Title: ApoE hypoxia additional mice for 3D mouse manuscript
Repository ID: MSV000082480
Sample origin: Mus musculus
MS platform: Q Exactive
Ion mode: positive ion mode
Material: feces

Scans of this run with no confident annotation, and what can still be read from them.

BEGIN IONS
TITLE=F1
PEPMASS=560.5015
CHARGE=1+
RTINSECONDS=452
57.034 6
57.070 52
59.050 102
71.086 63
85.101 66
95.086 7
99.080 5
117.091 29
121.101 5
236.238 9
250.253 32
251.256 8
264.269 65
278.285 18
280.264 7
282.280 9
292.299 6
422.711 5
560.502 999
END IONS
Ion formula probably C34H67NNaO3+. (p = 0.71).
Assigned peaks: 560.502 precursor | 282.280 C18H36NO+ | 280.264 C18H34NO+ | 278.285 C19H36N+ | 264.269 C18H34N+ | 250.253 C17H32N+ | 236.238 C16H30N+ | 121.101 C9H13+ | 117.091 C6H13O2+ | 99.080 C6H11O+ | 95.086 C7H11+ | 85.101 C6H13+ | 71.086 C5H11+ | 59.050 C3H7O+ | 57.070 C4H9+ | 57.034 C3H5O+

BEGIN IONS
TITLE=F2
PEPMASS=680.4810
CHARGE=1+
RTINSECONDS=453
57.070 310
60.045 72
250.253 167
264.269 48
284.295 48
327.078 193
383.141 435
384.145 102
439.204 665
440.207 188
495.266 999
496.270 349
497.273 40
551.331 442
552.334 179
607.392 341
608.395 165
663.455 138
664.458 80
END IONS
Likely Tris(2,4-di-tert-butylphenyl)phosphate, CC(C)(C)c1ccc(OP(=O)(Oc2ccc(C(C)(C)C)cc2C(C)(C)C)Oc2ccc(C(C)(C)C)cc2C(C)(C)C)c(C(C)(C)C)c1 (C42H63O4P, [M+NH4]+). Class: Organic phosphoric acids and derivatives. (p = 0.75).
Assigned peaks: 663.455 C42H64O4P+ (loss of NH3) | 607.392 C38H56O4P+ (loss of C4H11N) | 551.331 C34H48O4P+ (loss of C8H19N) | 495.266 C30H40O4P+ (loss of C12H27N) | 439.204 C26H32O4P+ | 383.141 C22H24O4P+ | 327.078 C18H16O4P+ | 284.295 C18H38NO+ | 264.269 C18H34N+ | 250.253 C17H32N+ | 57.070 C4H9+ (piece *C(C)(C)C)
Possible structures for C42H63O4P [M+NH4]+ (probability): 0.75 Tris(2,4-di-tert-butylphenyl)phosphate, CC(C)(C)c1ccc(OP(=O)(Oc2ccc(C(C)(C)C)cc2C(C)(C)C)Oc2ccc(C(C)(C)C)cc2C(C)(C)C)c(C(C)(C)C)c1 | 0.25 none of these

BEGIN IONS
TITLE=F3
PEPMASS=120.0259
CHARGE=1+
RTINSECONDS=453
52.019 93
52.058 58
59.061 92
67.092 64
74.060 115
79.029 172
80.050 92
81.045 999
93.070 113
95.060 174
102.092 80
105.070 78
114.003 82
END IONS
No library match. No formula scored well.

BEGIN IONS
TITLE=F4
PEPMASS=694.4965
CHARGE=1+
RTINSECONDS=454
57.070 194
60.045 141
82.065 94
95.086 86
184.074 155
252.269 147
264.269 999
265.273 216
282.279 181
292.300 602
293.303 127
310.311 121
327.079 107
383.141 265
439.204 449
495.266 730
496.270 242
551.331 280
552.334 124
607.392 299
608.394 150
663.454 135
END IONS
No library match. No formula scored well. Precursor loses CH5N to 663.454. Small ions: 95.086 C7H11+, 82.065 C5H8N+, 60.045 C2H6NO+, 57.070 C4H9+.

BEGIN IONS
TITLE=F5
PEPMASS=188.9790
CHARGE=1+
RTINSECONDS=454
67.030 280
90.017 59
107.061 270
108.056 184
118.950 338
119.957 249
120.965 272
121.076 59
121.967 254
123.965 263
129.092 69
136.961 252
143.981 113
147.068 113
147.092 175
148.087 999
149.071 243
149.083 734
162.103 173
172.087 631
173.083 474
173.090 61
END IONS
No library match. No formula scored well.

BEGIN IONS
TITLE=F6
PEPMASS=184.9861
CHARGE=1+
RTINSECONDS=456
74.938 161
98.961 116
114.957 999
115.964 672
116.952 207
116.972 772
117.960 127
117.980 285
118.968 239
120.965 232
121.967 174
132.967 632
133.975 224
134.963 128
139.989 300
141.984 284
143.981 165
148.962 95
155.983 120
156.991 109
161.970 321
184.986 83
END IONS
Reads as inorganic or metal-containing ion. (p = 0.80)

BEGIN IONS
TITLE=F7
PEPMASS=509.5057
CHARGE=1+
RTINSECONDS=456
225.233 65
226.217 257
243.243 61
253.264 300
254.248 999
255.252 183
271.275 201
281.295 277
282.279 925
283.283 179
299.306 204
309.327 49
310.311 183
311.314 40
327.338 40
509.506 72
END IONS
[M+H]+ of C32H64N2O2; probably N-[2-(tetradecanoylamino)ethyl]hexadecanamide, CCCCCCCCCCCCCCCC(=O)NCCNC(=O)CCCCCCCCCCCCC or a near isomer. Class: Fatty Acyls. (p = 0.76).
Assigned peaks: 509.506 precursor | 327.338 C20H43N2O+ (loss of C12H22O) | 310.311 C20H40NO+ (loss of C12H25NO) | 309.327 C20H41N2+ | 299.306 C18H39N2O+ | 282.279 C18H36NO+ | 281.295 C18H37N2+ | 271.275 C16H35N2O+ | 254.248 C16H32NO+ | 253.264 C16H33N2+ | 243.243 C14H31N2O+ | 226.217 C14H28NO+ | 225.233 C14H29N2+
Possible structures for C32H64N2O2 [M+H]+ (probability): 0.76 N-[2-(tetradecanoylamino)ethyl]hexadecanamide, CCCCCCCCCCCCCCCC(=O)NCCNC(=O)CCCCCCCCCCCCC | 0.24 none of these

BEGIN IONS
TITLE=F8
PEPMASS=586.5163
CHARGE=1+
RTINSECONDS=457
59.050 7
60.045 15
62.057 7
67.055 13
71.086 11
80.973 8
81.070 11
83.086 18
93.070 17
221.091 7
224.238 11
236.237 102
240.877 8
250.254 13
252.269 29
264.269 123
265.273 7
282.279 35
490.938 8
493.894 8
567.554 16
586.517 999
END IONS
A weak lead: Cer 36:2;O2, C36H69NO3, [M+Na]+. (p = 0.52).
Assigned peaks: 586.517 precursor | 282.279 C18H36NO+ | 264.269 C18H34N+ | 252.269 C17H34N+ | 250.254 C17H32N+ | 236.237 C16H30N+ | 224.238 C15H30N+ | 93.070 C7H9+ | 83.086 C6H11+ | 81.070 C6H9+ | 71.086 C5H11+ | 67.055 C5H7+ | 60.045 C2H6NO+ | 59.050 C3H7O+

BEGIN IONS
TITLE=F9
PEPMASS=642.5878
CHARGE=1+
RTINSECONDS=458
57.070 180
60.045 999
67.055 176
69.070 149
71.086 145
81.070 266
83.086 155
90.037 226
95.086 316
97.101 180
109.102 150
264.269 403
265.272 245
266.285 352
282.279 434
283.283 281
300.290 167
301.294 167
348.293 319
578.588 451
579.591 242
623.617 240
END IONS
Ion C39H80NO3S+, likely [M+H]+ of C39H79NO3S; structure open. (p = 0.79).
Assigned peaks: 578.588 C38H76NO2+ (loss of CH4OS) | 348.293 C19H42NO2S+ | 301.294 C19H41S+ | 300.290 C18H38NO2+ | 282.279 C18H36NO+ | 266.285 C18H36N+ | 264.269 C18H34N+ | 109.102 C8H13+ | 97.101 C7H13+ | 95.086 C7H11+ | 90.037 C3H8NS+ | 83.086 C6H11+ | 81.070 C6H9+ | 71.086 C5H11+ | 69.070 C5H9+ | 67.055 C5H7+ | 60.045 C2H6NO+ | 57.070 C4H9+

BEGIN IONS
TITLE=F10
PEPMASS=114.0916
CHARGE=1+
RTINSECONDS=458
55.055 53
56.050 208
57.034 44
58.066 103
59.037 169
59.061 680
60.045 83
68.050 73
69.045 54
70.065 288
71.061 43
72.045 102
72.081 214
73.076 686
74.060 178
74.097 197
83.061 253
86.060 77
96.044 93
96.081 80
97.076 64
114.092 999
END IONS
Ion C6H12NO+, likely [M+H]+ of C6H11NO; structure open. (p = 0.77).
Assigned peaks: 114.092 precursor | 96.081 C6H10N+ (loss of H2O) | 86.060 C4H8NO+ (loss of C2H4) | 74.060 C3H8NO+ (loss of C3H4) | 72.081 C4H10N+ (loss of C2H2O) | 72.045 C3H6NO+ (loss of C3H6) | 70.065 C4H8N+ (loss of C2H4O) | 68.050 C4H6N+ (loss of C2H6O) | 60.045 C2H6NO+ (loss of C4H6) | 58.066 C3H8N+ (loss of C3H4O) | 57.034 C3H5O+ (loss of C3H7N) | 56.050 C3H6N+ (loss of C3H6O) | 55.055 C4H7+ (loss of C2H5NO)
Possible structures for C6H11NO [M+H]+ (probability): 0.48 Caprolactam, OC1=NCCCCC1 | 0.06 3-iminohexan-2-one, CCCC(=N)C(C)=O | 0.46 none of these

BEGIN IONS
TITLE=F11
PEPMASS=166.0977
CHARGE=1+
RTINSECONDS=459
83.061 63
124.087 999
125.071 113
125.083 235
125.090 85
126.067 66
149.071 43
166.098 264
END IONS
Ion C8H12N3O+, likely [M+H]+ of C8H11N3O; structure open. (p = 0.89).
Assigned peaks: 166.098 precursor | 149.071 C8H9N2O+ (loss of NH3) | 126.067 C5H8N3O+ (loss of C3H4) | 125.071 C6H9N2O+ (loss of C2H3N) | 124.087 C6H10N3+ (loss of C2H2O) | 83.061 C4H7N2+ (loss of C4H5NO)
Possible structures for C8H11N3O [M+H]+ (probability): 0.09 N-(2,5-dimethylpyrimidin-4-yl)acetamide, CC(=O)Nc1nc(C)ncc1C (in silico) | 0.04 CC(=O)Nc1cnc(C)nc1C (in silico) | 0.04 CC(=O)Nc1nc(C)cnc1C (in silico) | 0.83 none of these

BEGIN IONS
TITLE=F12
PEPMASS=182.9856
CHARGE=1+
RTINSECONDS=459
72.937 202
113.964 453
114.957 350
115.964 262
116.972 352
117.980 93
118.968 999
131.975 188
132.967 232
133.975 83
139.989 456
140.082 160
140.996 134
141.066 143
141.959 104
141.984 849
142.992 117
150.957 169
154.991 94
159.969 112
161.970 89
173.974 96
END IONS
Reads as inorganic or metal-containing ion. (p = 0.80)

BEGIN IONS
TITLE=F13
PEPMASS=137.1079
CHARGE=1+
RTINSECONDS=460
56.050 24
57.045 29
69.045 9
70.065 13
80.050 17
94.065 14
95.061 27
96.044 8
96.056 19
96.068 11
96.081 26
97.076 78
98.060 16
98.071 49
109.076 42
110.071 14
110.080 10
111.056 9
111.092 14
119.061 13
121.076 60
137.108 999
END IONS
Ion formula probably C8H13N2+. (p = 0.87).
Assigned peaks: 137.108 precursor | 121.076 C7H9N2+ (loss of CH4) | 111.092 C6H11N2+ (loss of C2H2) | 109.076 C6H9N2+ (loss of C2H4) | 97.076 C5H9N2+ (loss of C3H4) | 96.081 C6H10N+ (loss of C2H3N) | 95.061 C5H7N2+ (loss of C3H6) | 94.065 C6H8N+ (loss of C2H5N) | 80.050 C5H6N+ (loss of C3H7N) | 70.065 C4H8N+ (loss of C4H5N) | 69.045 C3H5N2+ (loss of C5H8) | 57.045 C2H5N2+ (loss of C6H8) | 56.050 C3H6N+ (loss of C5H7N)

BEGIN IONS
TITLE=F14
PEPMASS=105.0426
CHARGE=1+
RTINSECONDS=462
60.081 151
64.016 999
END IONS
Ion formula probably C4H6N2Na+. A better scan would help confirm this. (p = 0.70).
Assigned peaks: 64.016 C2H3NNa+ (loss of C2H3N)

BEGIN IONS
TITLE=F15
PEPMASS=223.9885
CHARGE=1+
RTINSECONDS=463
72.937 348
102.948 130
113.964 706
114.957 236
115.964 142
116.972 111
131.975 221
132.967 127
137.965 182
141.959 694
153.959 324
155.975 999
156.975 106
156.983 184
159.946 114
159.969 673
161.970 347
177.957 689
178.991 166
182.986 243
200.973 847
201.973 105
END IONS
Reads as inorganic or metal-containing ion. (p = 0.80)

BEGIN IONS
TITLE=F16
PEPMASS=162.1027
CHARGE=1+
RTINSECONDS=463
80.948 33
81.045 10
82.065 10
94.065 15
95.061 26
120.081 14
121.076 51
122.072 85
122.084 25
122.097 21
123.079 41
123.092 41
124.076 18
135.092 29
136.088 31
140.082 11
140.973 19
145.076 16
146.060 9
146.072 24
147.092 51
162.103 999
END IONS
Ion formula probably C9H12N3+. A better scan would help confirm this. (p = 0.81).
Assigned peaks: 162.103 precursor | 146.072 C8H8N3+ (loss of CH4) | 145.076 C9H9N2+ (loss of NH3) | 136.088 C7H10N3+ (loss of C2H2) | 135.092 C8H11N2+ (loss of HCN) | 123.092 C7H11N2+ (loss of C2HN) | 123.079 C6H9N3+• | 122.097 C8H12N+ (loss of CN2) | 122.084 C7H10N2+• | 122.072 C6H8N3+ (loss of C3H4) | 121.076 C7H9N2+ (loss of C2H3N) | 120.081 C8H10N+ (loss of CH2N2) | 95.061 C5H7N2+ (loss of C4H5N) | 94.065 C6H8N+ (loss of C3H4N2) | 82.065 C5H8N+ (loss of C4H4N2) | 81.045 C4H5N2+ (loss of C5H7N)

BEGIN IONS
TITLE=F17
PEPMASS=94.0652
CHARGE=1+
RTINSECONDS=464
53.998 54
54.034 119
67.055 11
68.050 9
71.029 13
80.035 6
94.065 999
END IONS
Ion formula probably C6H8N+. (p = 0.52).
Assigned peaks: 94.065 precursor | 68.050 C4H6N+ (loss of C2H2) | 67.055 C5H7+ (loss of HCN) | 54.034 C3H4N+ (loss of C3H4)

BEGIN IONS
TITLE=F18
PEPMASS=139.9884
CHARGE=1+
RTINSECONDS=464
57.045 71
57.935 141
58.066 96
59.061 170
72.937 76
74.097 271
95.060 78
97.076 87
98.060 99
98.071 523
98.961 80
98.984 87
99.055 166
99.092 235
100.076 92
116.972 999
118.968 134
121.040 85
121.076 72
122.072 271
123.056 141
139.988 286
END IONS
Reads as inorganic or metal-containing ion. A better scan would help confirm this. (p = 0.78)

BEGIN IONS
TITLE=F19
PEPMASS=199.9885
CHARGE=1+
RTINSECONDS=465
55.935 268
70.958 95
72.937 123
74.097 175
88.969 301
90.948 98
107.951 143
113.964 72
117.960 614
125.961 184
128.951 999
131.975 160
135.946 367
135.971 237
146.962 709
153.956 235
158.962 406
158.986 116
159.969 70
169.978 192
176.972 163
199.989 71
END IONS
Reads as inorganic or metal-containing ion. (p = 0.80)

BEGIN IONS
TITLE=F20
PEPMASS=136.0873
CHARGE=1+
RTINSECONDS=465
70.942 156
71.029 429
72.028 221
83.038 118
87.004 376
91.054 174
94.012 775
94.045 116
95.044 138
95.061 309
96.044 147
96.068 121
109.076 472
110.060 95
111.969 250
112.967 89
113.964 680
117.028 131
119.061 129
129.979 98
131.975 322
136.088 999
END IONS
Composition C7H10N3+; not identified further. A better scan would help confirm this.

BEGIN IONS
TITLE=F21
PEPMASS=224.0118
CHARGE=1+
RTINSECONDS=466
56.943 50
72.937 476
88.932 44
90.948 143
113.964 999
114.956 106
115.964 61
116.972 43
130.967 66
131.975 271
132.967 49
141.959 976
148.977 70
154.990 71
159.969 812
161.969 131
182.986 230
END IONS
Reads as inorganic or metal-containing ion. (p = 0.80)

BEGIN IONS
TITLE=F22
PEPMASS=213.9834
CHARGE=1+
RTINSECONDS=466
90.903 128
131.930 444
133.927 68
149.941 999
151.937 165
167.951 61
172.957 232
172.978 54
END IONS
Reads as inorganic or metal-containing ion. (p = 0.80)
